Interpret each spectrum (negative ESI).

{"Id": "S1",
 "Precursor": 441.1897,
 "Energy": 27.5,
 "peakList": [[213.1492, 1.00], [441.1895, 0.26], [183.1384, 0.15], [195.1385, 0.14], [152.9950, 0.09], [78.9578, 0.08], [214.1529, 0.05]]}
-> Likely formula C18H35O10P ([M-H]-, ion C18H34O10P-).

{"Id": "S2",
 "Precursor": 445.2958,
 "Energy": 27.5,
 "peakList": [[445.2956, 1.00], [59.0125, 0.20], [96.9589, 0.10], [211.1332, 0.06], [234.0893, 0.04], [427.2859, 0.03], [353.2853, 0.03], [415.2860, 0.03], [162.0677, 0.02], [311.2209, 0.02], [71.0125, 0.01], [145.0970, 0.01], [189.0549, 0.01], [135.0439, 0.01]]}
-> Likely formula C27H42O5 ([M-H]-, ion C27H41O5-).

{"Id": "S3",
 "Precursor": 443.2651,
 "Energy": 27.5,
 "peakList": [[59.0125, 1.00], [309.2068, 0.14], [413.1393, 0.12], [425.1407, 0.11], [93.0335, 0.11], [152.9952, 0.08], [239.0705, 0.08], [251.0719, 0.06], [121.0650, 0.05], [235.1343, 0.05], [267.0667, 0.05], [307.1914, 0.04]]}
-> Ion formula probably C23H39O8-.

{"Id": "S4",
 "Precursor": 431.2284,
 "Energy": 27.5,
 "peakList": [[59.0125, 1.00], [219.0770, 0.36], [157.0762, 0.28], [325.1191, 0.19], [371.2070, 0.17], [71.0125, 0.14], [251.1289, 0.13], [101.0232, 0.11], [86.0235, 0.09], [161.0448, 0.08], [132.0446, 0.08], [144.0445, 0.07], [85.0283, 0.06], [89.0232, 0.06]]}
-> Ion formula C21H35O9-; adduct and structure open.

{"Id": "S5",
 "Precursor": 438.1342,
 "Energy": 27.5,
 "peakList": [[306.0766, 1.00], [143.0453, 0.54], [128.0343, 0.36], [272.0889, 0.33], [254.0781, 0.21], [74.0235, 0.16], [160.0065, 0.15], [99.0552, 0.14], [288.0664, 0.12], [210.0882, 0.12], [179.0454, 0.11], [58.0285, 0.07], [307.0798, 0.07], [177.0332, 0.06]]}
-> [M-H]- of C19H25N3O7S; a weak lead is NC(CCC(=O)NC(CSCCC(=O)c1ccccc1)C(=O)NCC(=O)O)C(=O)O or something close to it. Class: Carboxylic acids and derivatives. Confidence 0.51.
Fragment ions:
210.0882: C9H12N3O3-
272.0889: C10H14N3O6- loss of C9H10OS
288.0664: C10H14N3O5S- loss of C9H10O2
306.0766: C10H16N3O6S- loss of C9H8O
Ranked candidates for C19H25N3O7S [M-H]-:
NC(CCC(=O)NC(CSC(CC=O)c1ccccc1)C(=O)NCC(=O)O)C(=O)O, p=28%
NC(CCC(=O)NC(CSCC=Cc1ccc(O)cc1)C(=O)NCC(=O)O)C(=O)O, p=6%
NC(CCC(=O)NC(CSCCC(=O)c1ccccc1)C(=O)NCC(=O)O)C(=O)O, p=3%
other, p=63%

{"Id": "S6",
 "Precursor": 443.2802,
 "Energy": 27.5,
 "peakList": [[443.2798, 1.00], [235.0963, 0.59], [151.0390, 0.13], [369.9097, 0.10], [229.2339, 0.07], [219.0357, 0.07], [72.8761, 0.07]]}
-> Likely formula C27H40O5 ([M-H]-, ion C27H39O5-).

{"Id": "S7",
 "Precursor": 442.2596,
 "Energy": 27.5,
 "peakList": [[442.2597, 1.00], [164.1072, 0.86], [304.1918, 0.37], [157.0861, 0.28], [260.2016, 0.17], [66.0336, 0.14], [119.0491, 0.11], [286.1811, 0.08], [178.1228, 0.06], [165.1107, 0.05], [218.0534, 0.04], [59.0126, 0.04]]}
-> Ion formula probably C26H36NO5-.

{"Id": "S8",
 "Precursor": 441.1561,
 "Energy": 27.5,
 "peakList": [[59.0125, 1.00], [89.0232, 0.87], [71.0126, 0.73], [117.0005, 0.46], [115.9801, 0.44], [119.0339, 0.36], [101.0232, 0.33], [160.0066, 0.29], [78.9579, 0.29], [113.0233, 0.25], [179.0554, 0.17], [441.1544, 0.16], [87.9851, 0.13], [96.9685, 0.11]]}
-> Formula: undetermined. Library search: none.

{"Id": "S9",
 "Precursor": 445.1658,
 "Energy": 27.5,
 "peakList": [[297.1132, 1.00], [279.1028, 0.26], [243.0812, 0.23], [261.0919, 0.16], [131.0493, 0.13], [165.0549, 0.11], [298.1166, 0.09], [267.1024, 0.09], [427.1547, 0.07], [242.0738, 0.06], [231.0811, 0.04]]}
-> Ion formula probably C27H25O6-. Confidence 0.76.
Fragment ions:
261.0919: C18H13O2- loss of C9H12O4
267.1024: C17H15O3- loss of C10H10O3
279.1028: C18H15O3- loss of C9H10O3
297.1132: C18H17O4- loss of C9H8O2

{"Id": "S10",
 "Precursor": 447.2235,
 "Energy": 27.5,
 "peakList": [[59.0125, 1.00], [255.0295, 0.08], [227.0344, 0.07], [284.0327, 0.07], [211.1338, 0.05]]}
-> Ion formula probably C21H35O10-. This spectrum alone may not be enough to confirm it.

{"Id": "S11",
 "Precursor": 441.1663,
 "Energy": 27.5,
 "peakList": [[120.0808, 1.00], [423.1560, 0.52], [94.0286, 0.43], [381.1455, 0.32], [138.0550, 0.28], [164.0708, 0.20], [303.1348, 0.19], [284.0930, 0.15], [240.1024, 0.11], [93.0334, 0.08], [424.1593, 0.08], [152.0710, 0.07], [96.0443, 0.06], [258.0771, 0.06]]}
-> Ion formula C23H25N2O7-; adduct and structure open.

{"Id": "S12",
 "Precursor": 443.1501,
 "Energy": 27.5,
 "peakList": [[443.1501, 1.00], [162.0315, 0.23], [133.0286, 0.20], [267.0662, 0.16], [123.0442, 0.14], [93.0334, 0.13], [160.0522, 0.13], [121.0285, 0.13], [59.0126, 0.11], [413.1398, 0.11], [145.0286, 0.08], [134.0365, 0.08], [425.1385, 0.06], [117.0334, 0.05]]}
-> Mass differences fit CH2O to 413.1398. Formula: undetermined. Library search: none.

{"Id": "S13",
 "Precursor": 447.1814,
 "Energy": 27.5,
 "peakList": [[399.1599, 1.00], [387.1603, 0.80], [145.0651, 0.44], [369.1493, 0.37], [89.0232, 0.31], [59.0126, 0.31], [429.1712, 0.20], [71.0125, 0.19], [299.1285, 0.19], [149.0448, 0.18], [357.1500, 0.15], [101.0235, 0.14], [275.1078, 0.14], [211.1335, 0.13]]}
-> Ion formula probably C27H27O6-.

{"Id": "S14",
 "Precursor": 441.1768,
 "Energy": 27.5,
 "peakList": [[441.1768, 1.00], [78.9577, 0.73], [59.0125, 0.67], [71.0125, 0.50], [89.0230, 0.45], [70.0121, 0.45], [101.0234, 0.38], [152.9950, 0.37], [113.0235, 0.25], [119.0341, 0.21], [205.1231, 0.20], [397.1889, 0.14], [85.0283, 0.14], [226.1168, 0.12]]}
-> Likely formula C21H30O10 ([M-H]-, ion C21H29O10-).

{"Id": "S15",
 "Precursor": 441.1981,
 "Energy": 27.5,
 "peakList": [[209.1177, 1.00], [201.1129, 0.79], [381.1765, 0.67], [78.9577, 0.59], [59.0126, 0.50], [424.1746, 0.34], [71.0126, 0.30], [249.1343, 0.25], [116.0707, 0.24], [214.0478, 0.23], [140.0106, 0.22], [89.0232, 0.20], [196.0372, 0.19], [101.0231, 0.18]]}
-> Ion formula probably C18H33O12-.

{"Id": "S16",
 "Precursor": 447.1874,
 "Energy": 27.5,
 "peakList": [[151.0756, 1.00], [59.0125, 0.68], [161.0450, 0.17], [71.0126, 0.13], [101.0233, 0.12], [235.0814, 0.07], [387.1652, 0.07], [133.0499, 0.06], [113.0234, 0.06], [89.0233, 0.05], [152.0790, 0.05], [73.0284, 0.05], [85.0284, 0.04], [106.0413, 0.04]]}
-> Likely formula C20H32O11 ([M-H]-, ion C20H31O11-).

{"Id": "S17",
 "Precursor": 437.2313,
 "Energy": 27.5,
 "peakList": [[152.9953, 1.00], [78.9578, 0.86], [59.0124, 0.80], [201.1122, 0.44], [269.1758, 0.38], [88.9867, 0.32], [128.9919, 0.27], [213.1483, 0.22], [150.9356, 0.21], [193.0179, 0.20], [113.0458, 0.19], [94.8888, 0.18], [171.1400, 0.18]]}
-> Tentatively the lipid PA 17:0 (C20H39O8P, [M-H]-).

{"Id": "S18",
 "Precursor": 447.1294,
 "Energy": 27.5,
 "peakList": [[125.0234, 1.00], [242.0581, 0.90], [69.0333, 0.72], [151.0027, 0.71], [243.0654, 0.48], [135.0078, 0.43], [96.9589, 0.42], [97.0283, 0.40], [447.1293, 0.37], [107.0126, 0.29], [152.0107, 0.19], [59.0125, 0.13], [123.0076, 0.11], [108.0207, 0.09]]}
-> Ion formula probably C22H23O10-. This spectrum alone may not be enough to confirm it.

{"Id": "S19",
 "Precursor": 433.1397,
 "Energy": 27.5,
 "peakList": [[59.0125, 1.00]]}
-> Formula candidates: C16H25N4O8S-, score 0.08. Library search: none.

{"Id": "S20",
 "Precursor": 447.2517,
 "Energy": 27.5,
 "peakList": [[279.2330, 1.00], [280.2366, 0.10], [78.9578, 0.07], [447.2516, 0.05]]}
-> [M-H]- of C22H41O7P; a weak lead is CCCCCC=CCC=CCCCCCCCC(=O)OCC(O)COP(=O)(O)OC or something close to it. Class: Glycerophospholipids. Confidence 0.55.
Fragment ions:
279.2330: C18H31O2- loss of C4H9O5P
447.2516: C22H40O7P- (precursor)
Ranked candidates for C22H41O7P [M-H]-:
CCCCCC=CCC=CCCCCCCCC(=O)OCC(O)COP(=O)(O)OC, p=55%
CCCCCC=CCC=CCCCCCCCC(=O)OC(CO)COP(=O)(O)OC (in silico), p=6%
other, p=39%

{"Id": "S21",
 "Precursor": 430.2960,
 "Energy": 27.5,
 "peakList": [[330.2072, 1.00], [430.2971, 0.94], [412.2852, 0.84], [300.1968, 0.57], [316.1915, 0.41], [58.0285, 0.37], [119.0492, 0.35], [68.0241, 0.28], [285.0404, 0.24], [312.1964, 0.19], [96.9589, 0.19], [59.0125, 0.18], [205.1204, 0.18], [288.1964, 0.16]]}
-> Ion formula C26H40NO4-; adduct and structure open.

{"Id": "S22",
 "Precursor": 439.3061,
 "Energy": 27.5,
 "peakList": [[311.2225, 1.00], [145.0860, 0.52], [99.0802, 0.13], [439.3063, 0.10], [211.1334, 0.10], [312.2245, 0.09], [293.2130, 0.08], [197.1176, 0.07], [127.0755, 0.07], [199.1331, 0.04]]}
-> Ion formula probably C25H43O6-.

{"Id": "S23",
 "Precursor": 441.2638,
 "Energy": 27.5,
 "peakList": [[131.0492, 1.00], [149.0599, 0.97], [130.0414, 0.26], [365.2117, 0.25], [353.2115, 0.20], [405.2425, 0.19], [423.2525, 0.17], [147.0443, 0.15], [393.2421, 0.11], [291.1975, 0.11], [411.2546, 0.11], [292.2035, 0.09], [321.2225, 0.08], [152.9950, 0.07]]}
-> Mass differences fit CH2O to 411.2546. By mass alone: 130.0414 C7H4N3-. Formula: undetermined. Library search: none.

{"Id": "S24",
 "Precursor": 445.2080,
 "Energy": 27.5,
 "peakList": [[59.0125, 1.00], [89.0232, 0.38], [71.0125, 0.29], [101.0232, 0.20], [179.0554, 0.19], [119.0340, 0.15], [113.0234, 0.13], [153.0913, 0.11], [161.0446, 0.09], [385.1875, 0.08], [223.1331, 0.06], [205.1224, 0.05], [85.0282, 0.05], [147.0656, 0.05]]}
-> Ion formula probably C21H33O10-. This spectrum alone may not be enough to confirm it.

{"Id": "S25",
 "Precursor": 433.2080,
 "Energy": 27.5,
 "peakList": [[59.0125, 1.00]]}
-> Ion formula C20H33O10-; adduct and structure open.

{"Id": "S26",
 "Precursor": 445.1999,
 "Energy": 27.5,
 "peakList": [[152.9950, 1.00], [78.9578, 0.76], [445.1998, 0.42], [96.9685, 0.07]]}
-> Ion formula C21H34O8P-; adduct and structure open.

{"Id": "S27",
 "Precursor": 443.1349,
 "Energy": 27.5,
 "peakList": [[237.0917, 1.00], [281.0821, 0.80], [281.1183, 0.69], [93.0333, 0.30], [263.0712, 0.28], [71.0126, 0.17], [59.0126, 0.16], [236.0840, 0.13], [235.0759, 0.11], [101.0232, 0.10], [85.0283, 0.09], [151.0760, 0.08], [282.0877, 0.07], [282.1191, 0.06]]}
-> Likely formula C23H24O9 ([M-H]-, ion C23H23O9-). Confidence 0.99.
Fragment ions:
151.0760: C9H11O2-
236.0840: C16H12O2-•
263.0712: C17H11O3- loss of C6H12O6
281.0821: C17H13O4- loss of C6H10O5
281.1183: C18H17O3- loss of C5H6O6

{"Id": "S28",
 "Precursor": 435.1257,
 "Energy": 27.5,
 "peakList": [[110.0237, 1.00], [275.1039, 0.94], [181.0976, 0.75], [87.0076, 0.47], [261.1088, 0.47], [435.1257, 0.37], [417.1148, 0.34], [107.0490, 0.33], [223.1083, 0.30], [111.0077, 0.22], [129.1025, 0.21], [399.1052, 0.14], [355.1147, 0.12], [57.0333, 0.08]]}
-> Likely formula C16H24N2O12 ([M-H]-, ion C16H23N2O12-).

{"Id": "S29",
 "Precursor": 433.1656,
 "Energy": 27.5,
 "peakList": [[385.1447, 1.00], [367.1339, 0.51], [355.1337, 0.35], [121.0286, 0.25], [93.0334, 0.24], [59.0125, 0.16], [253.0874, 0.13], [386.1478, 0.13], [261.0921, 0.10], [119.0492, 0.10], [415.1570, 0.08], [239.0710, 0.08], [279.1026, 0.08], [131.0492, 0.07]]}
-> Ion formula probably C26H25O6-. Confidence 0.82.
Fragment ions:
253.0874: C16H13O3- loss of C10H12O3
261.0921: C18H13O2- loss of C8H12O4
279.1026: C18H15O3- loss of C8H10O3
367.1339: C25H19O3- loss of CH6O3
385.1447: C25H21O4- loss of CH4O2
415.1570: C26H23O5- loss of H2O

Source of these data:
Study organism: Cucurbita moschata
Mass spectrometer: Q Exactive
Title: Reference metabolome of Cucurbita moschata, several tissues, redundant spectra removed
